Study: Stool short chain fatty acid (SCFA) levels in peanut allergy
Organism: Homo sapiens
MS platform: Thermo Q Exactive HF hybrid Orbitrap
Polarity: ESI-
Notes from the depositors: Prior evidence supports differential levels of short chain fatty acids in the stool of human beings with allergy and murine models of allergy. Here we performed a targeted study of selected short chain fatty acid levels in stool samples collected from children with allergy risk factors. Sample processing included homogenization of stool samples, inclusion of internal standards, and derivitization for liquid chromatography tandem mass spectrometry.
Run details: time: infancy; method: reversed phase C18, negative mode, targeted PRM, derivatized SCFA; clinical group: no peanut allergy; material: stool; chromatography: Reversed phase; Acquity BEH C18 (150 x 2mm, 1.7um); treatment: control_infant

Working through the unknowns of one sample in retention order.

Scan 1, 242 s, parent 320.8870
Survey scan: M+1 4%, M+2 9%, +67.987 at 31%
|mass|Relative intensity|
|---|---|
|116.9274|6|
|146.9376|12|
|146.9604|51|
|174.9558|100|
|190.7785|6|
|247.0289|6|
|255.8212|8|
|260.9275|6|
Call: Likely inorganic or metal-containing ion.

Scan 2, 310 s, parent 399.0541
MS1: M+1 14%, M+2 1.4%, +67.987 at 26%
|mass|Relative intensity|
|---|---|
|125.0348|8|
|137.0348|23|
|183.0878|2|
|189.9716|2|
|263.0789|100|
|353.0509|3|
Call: No annotation.

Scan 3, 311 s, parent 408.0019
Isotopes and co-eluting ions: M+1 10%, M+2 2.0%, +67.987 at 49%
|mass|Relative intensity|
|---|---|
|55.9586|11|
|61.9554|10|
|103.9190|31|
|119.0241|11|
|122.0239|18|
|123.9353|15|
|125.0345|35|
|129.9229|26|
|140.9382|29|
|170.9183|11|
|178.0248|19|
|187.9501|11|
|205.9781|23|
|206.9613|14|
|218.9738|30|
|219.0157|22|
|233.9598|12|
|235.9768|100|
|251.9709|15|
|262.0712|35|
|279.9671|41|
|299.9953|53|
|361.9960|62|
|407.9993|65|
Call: Likely inorganic or metal-containing ion.

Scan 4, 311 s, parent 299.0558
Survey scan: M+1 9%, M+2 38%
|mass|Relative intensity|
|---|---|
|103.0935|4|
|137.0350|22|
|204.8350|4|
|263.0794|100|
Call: Best ion formula, uncertain: C11H12ClN4O4-. This ion alone may not settle the call.
